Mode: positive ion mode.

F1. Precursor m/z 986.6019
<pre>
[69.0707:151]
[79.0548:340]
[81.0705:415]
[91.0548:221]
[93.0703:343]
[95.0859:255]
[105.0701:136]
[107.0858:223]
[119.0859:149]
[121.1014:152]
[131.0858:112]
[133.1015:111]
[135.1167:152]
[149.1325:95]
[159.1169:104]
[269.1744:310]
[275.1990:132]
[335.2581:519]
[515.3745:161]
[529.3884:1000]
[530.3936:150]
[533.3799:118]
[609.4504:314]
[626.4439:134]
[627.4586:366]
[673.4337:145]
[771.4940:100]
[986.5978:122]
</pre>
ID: Fragments with one fitting formula: 159.1169 C12H15+, 149.1325 C11H17+, 135.1167 C10H15+, 133.1015 C10H13+, 131.0858 C10H11+, 121.1014 C9H13+, 119.0859 C9H11+, 107.0858 C8H11+, 105.0701 C8H9+, 95.0859 C7H11+, 93.0703 C7H9+, 91.0548 C7H7+, 81.0705 C6H9+, 79.0548 C6H7+. Formula: undetermined. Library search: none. Elutes at 12.6 min.

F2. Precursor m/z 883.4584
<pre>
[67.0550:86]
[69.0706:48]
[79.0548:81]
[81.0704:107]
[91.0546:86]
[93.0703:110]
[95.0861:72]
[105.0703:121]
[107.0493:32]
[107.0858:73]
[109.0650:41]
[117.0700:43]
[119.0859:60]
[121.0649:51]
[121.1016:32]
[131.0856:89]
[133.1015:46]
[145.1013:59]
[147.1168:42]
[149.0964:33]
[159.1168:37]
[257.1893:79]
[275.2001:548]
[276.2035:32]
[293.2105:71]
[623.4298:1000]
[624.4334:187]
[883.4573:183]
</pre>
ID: Fragments with one fitting formula: 145.1013 C11H13+, 131.0856 C10H11+, 121.0649 C8H9O+, 119.0859 C9H11+, 107.0858 C8H11+, 105.0703 C8H9+, 95.0861 C7H11+, 93.0703 C7H9+, 91.0546 C7H7+, 81.0704 C6H9+, 79.0548 C6H7+. Formula: undetermined. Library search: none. Elutes at 12.6 min.

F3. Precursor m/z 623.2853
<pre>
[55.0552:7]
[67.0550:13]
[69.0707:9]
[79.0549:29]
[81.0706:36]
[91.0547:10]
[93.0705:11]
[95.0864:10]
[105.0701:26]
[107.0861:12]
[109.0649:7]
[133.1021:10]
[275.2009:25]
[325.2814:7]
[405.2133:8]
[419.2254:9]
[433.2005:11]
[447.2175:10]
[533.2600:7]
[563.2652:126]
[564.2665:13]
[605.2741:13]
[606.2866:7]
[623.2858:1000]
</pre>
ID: Precursor loses C2H4O2 to 563.2652. Formula candidates: C35H43O10+ (69% of fragment height); C36H39N4O6+ (72% of fragment height). The first would be C35H42O10 as [M+H]+. Under C35H43O10+: fragments: 605.2741 C35H41O9+, 563.2652 C33H39O8+, 447.2175 C28H31O5+, 433.2005 C27H29O5+, 405.2133 C19H33O9+, 275.2009 C18H27O2+, 133.1021 C10H13+, 109.0649 C7H9O+, 107.0861 C8H11+, 105.0701 C8H9+, 95.0864 C7H11+, 93.0705 C7H9+, 91.0547 C7H7+, 81.0706 C6H9+, 79.0549 C6H7+, 69.0707 C5H9+, 67.0550 C5H7+, 55.0552 C4H7+. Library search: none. Elutes at 12.7 min.

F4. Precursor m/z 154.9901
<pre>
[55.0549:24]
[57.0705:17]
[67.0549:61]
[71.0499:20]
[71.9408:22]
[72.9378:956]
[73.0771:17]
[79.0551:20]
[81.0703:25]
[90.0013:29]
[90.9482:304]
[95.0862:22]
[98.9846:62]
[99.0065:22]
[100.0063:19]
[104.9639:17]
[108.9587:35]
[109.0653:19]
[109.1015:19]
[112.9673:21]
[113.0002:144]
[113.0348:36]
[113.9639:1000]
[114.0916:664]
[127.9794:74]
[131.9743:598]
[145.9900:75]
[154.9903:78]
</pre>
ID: Reads as iron adduct ion (FeC4H7N2O+). Elutes at 12.7 min.

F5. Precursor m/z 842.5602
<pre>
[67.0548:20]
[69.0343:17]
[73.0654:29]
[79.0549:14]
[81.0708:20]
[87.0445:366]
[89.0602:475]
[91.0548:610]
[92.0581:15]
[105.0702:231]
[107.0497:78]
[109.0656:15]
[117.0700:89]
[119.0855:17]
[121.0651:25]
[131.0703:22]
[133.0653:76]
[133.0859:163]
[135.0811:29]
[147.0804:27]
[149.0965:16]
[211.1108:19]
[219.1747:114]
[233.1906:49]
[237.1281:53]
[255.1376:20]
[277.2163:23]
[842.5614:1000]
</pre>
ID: Ion C45H80NO13+, likely [M+NH4]+ of C45H76O13; structure open. Elutes at 12.7 min.
Assigned peaks: 842.5614 = C45H80NO13+ (precursor); 237.1281 = C17H17O+; 233.1906 = C16H25O+; 219.1747 = C15H23O+; 147.0804 = C10H11O+; 135.0811 = C9H11O+; 133.0653 = C9H9O+; 121.0651 = C8H9O+; 117.0700 = C9H9+; 107.0497 = C7H7O+; 105.0702 = C8H9+; 91.0548 = C7H7+; 87.0445 = C4H7O2+; 73.0654 = C4H9O+

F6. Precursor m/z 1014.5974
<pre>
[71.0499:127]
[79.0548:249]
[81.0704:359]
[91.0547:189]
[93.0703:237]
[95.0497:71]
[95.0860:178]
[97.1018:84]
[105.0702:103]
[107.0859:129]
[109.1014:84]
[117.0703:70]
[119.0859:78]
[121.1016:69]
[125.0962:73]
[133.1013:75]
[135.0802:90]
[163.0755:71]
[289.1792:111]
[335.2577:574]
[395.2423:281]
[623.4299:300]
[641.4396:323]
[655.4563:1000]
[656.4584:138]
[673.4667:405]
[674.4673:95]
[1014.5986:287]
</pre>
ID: Ion formula probably C52H88NO18+. Elutes at 12.7 min.
Assigned peaks: 1014.5986 = C52H88NO18+ (precursor); 673.4667 = C40H65O8+; 655.4563 = C40H63O7+; 623.4299 = C39H59O6+; 395.2423 = C22H35O6+; 335.2577 = C21H35O3+; 163.0755 = C10H11O2+; 135.0802 = C9H11O+; 133.1013 = C10H13+; 125.0962 = C8H13O+; 121.1016 = C9H13+; 119.0859 = C9H11+; 117.0703 = C9H9+; 109.1014 = C8H13+; 107.0859 = C8H11+; 105.0702 = C8H9+; 97.1018 = C7H13+; 95.0860 = C7H11+; 95.0497 = C6H7O+; 93.0703 = C7H9+; 91.0547 = C7H7+; 81.0704 = C6H9+; 79.0548 = C6H7+; 71.0499 = C4H7O+

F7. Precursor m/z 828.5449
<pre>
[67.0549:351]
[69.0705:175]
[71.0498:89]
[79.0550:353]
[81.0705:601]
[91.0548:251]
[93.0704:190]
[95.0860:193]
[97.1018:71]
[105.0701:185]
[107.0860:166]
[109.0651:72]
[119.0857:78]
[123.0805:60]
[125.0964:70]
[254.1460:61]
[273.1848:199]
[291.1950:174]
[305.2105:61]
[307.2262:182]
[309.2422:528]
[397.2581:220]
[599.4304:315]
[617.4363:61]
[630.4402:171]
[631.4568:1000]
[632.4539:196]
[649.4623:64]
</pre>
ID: Fragments with one fitting formula: 125.0964 C8H13O+, 123.0805 C8H11O+, 119.0857 C9H11+, 109.0651 C7H9O+, 107.0860 C8H11+, 105.0701 C8H9+, 97.1018 C7H13+, 95.0860 C7H11+, 93.0704 C7H9+, 91.0548 C7H7+, 81.0705 C6H9+, 71.0498 C4H7O+, 69.0705 C5H9+. Formula: undetermined. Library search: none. Elutes at 12.7 min.

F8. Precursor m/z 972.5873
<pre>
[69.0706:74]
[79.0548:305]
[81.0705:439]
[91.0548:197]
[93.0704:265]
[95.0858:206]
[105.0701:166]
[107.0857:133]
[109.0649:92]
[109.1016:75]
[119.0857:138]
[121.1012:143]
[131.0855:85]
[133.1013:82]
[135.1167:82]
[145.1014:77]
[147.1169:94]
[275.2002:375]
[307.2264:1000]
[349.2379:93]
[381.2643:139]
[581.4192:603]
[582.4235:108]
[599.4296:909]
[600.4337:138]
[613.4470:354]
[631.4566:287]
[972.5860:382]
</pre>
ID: Ion formula probably C50H86NO17+. Elutes at 12.7 min.
Assigned peaks: 972.5860 = C50H86NO17+ (precursor); 631.4566 = C38H63O7+; 613.4470 = C38H61O6+; 581.4192 = C37H57O5+; 381.2643 = C22H37O5+; 349.2379 = C21H33O4+; 307.2264 = C19H31O3+; 275.2002 = C18H27O2+; 147.1169 = C11H15+; 145.1014 = C11H13+; 135.1167 = C10H15+; 133.1013 = C10H13+; 131.0855 = C10H11+; 121.1012 = C9H13+; 119.0857 = C9H11+; 109.1016 = C8H13+; 109.0649 = C7H9O+; 107.0857 = C8H11+; 105.0701 = C8H9+; 95.0858 = C7H11+; 93.0704 = C7H9+; 91.0548 = C7H7+; 81.0705 = C6H9+; 79.0548 = C6H7+; 69.0706 = C5H9+

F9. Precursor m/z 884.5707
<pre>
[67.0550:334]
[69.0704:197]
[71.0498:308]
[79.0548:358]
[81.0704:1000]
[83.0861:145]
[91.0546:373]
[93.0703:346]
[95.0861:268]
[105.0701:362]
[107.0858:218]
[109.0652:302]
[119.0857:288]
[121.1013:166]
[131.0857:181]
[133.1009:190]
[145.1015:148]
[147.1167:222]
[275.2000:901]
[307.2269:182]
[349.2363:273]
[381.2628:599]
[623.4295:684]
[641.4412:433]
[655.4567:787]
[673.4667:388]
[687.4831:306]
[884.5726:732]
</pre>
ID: Ion C47H82NO14+, likely [M+NH4]+ of C47H78O14; structure open. Elutes at 12.8 min.
Assigned peaks: 884.5726 = C47H82NO14+ (precursor); 687.4831 = C41H67O8+; 673.4667 = C40H65O8+; 307.2269 = C19H31O3+; 147.1167 = C11H15+; 145.1015 = C11H13+; 133.1009 = C10H13+; 131.0857 = C10H11+; 121.1013 = C9H13+; 119.0857 = C9H11+; 109.0652 = C7H9O+; 107.0858 = C8H11+; 105.0701 = C8H9+; 95.0861 = C7H11+; 93.0703 = C7H9+; 91.0546 = C7H7+; 83.0861 = C6H11+; 81.0704 = C6H9+; 79.0548 = C6H7+; 71.0498 = C4H7O+; 69.0704 = C5H9+; 67.0550 = C5H7+

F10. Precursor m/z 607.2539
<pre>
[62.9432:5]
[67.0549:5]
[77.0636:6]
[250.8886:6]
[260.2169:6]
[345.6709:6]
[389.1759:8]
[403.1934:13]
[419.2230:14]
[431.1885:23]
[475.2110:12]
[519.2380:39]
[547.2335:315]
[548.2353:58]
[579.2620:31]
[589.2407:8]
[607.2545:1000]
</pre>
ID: Precursor loses C2H4O2 to 547.2335. Formula candidates: C35H35N4O6+ (66% of fragment height). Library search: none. Elutes at 12.8 min.

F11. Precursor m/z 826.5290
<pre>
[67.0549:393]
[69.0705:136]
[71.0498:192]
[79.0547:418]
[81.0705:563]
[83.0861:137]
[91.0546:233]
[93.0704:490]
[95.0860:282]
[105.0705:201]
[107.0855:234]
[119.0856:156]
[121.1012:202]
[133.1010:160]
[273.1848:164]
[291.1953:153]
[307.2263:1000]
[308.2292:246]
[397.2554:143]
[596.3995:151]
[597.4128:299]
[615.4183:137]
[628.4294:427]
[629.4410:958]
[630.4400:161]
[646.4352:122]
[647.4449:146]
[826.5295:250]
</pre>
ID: Fragments with one fitting formula: 133.1010 C10H13+, 121.1012 C9H13+, 119.0856 C9H11+, 107.0855 C8H11+, 105.0705 C8H9+, 95.0860 C7H11+, 93.0704 C7H9+, 91.0546 C7H7+, 83.0861 C6H11+, 81.0705 C6H9+, 79.0547 C6H7+, 71.0498 C4H7O+, 69.0705 C5H9+. Formula: undetermined. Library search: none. Elutes at 12.8 min.

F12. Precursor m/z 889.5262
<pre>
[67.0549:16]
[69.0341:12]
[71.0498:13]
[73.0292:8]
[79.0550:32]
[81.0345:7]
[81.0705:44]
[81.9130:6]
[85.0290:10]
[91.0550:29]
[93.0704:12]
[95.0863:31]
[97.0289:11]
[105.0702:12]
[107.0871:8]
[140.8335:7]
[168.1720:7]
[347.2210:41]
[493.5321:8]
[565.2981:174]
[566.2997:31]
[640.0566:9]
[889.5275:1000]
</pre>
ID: Ion C47H78NaO14+, likely [M+Na]+ of C47H78O14; structure open. Another ion of the same compound would help confirm this. Elutes at 12.8 min.
Assigned peaks: 889.5275 = C47H78NaO14+ (precursor); 565.2981 = C28H46NaO10+; 347.2210 = C19H32NaO4+; 105.0702 = C8H9+; 97.0289 = C5H5O2+; 95.0863 = C7H11+; 93.0704 = C7H9+; 91.0550 = C7H7+; 85.0290 = C4H5O2+; 81.0705 = C6H9+; 81.0345 = C5H5O+; 79.0550 = C6H7+; 73.0292 = C3H5O2+; 71.0498 = C4H7O+; 69.0341 = C4H5O+; 67.0549 = C5H7+

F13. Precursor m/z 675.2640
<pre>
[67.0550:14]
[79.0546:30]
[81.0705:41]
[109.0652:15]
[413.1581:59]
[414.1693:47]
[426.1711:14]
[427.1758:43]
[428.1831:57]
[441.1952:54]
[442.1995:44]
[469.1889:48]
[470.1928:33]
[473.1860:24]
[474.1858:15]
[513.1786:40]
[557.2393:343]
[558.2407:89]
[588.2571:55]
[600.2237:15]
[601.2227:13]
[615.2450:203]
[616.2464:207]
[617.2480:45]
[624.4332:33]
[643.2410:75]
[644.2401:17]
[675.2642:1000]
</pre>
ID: Precursor loses CH4O to 643.2410, C2H4O2 to 615.2450. Fragments with one fitting formula: 81.0705 C6H9+, 79.0546 C6H7+. Formula: undetermined. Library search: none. Elutes at 12.8 min.

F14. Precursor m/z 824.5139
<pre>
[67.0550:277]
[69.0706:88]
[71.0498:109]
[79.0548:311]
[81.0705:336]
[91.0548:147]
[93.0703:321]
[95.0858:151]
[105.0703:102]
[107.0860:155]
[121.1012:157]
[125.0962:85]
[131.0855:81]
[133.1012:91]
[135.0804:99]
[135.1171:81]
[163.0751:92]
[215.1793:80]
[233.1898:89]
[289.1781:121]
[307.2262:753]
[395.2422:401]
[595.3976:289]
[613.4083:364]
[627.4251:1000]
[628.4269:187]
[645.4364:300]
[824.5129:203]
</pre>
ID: Ion formula probably C44H74NO13+. Another ion of the same compound would help confirm this. Elutes at 12.8 min.
Assigned peaks: 824.5129 = C44H74NO13+ (precursor); 645.4364 = C38H61O8+; 627.4251 = C38H59O7+; 395.2422 = C22H35O6+; 233.1898 = C16H25O+; 215.1793 = C16H23+; 163.0751 = C10H11O2+; 135.1171 = C10H15+; 135.0804 = C9H11O+; 133.1012 = C10H13+; 131.0855 = C10H11+; 125.0962 = C8H13O+; 121.1012 = C9H13+; 107.0860 = C8H11+; 105.0703 = C8H9+; 95.0858 = C7H11+; 93.0703 = C7H9+; 91.0548 = C7H7+; 81.0705 = C6H9+; 79.0548 = C6H7+; 71.0498 = C4H7O+; 69.0706 = C5H9+; 67.0550 = C5H7+

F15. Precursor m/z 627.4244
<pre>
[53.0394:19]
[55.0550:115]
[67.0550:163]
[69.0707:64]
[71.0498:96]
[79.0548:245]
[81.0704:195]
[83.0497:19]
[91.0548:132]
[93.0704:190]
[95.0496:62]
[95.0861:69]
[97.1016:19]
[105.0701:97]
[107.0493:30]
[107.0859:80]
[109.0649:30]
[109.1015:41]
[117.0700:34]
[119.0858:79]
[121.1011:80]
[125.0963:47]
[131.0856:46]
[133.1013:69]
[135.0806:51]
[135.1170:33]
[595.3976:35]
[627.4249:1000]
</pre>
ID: Formula candidates: C38H59O7+ (80% of fragment height). The first would be C38H58O7 as [M+H]+. Under C38H59O7+: fragment formulas: 135.1170 C10H15+, 135.0806 C9H11O+, 133.1013 C10H13+, 131.0856 C10H11+, 125.0963 C8H13O+, 121.1011 C9H13+, 119.0858 C9H11+, 117.0700 C9H9+, 109.1015 C8H13+, 109.0649 C7H9O+, 107.0859 C8H11+, 107.0493 C7H7O+, 105.0701 C8H9+, 97.1016 C7H13+, 95.0861 C7H11+, 95.0496 C6H7O+, 93.0704 C7H9+, 91.0548 C7H7+, 83.0497 C5H7O+, 81.0704 C6H9+, 79.0548 C6H7+, 71.0498 C4H7O+, 69.0707 C5H9+, 67.0550 C5H7+, 55.0550 C4H7+, 53.0394 C4H5+. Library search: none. Elutes at 12.8 min.

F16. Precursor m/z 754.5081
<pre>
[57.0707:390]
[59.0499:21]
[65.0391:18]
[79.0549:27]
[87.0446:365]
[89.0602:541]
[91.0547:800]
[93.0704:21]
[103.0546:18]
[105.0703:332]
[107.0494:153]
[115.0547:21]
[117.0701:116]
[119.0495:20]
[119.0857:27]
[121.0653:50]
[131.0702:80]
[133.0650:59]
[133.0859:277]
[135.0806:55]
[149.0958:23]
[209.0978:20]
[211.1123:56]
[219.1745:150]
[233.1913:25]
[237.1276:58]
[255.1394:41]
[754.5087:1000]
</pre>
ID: Ion C41H72NO11+, likely [M+NH4]+ of C41H68O11; structure open. Elutes at 12.9 min.
Assigned peaks: 754.5087 = C41H72NO11+ (precursor); 255.1394 = C17H19O2+; 237.1276 = C17H17O+; 219.1745 = C15H23O+; 211.1123 = C15H15O+; 135.0806 = C9H11O+; 133.0650 = C9H9O+; 131.0702 = C6H11O3+; 121.0653 = C8H9O+; 117.0701 = C9H9+; 107.0494 = C7H7O+; 105.0703 = C8H9+; 91.0547 = C7H7+; 87.0446 = C4H7O2+; 57.0707 = C4H9+

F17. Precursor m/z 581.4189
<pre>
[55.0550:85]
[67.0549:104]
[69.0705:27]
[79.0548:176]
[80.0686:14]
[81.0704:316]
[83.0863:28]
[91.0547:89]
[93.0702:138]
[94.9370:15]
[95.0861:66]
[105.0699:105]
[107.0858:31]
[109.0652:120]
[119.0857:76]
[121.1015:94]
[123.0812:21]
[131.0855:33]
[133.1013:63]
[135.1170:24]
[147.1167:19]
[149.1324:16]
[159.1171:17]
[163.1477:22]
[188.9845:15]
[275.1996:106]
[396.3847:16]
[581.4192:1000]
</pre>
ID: Formula candidates: C37H57O5+ (77% of fragment height). Under C37H57O5+: peaks explained: 163.1477 C12H19+, 159.1171 C12H15+, 149.1324 C11H17+, 147.1167 C11H15+, 135.1170 C10H15+, 133.1013 C10H13+, 131.0855 C10H11+, 123.0812 C8H11O+, 121.1015 C9H13+, 119.0857 C9H11+, 109.0652 C7H9O+, 107.0858 C8H11+, 105.0699 C8H9+, 95.0861 C7H11+, 93.0702 C7H9+, 91.0547 C7H7+, 83.0863 C6H11+, 81.0704 C6H9+, 79.0548 C6H7+, 69.0705 C5H9+, 67.0549 C5H7+, 55.0550 C4H7+. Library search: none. Elutes at 12.9 min.

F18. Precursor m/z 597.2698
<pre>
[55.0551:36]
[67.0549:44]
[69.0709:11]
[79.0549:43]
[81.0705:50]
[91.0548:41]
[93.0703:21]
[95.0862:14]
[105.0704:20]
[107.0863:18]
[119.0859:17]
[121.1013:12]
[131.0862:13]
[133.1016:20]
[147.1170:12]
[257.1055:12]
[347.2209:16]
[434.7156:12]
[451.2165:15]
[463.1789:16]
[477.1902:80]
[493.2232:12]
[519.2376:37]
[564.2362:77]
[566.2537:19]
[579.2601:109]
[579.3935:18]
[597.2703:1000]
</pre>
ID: Precursor loses H2O to 579.2601. Fragments with one fitting formula: 147.1170 C11H15+, 133.1016 C10H13+, 131.0862 C10H11+, 121.1013 C9H13+, 119.0859 C9H11+, 105.0704 C8H9+, 95.0862 C7H11+, 93.0703 C7H9+, 91.0548 C7H7+, 81.0705 C6H9+, 79.0549 C6H7+. Formula candidates: C34H37N4O6+ (81% of fragment height). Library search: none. Elutes at 12.9 min.

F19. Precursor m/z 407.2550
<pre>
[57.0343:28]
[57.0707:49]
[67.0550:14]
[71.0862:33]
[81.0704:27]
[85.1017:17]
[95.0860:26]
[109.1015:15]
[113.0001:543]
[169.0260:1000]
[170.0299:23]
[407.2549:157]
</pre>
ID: Ion C20H40O6P+, likely [M+H]+ of C20H39O6P; structure open. Elutes at 12.9 min.
Assigned peaks: 407.2549 = C20H40O6P+ (precursor); 169.0260 = C4H10O5P+; 113.0001 = CH6O4P+; 57.0707 = C4H9+
Ranked candidates: 0.16 CCCCCCCCCCCCCCCC(=O)OCC1COP(=O)(OC)O1 as [M+H]+ (in silico); 0.09 CCCCCCCCCCCCCCCC(=O)OCC(O)COP(=O)(O)OC as [M+H-H2O]+; 0.75 something else

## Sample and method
Run type: pooled QC
Data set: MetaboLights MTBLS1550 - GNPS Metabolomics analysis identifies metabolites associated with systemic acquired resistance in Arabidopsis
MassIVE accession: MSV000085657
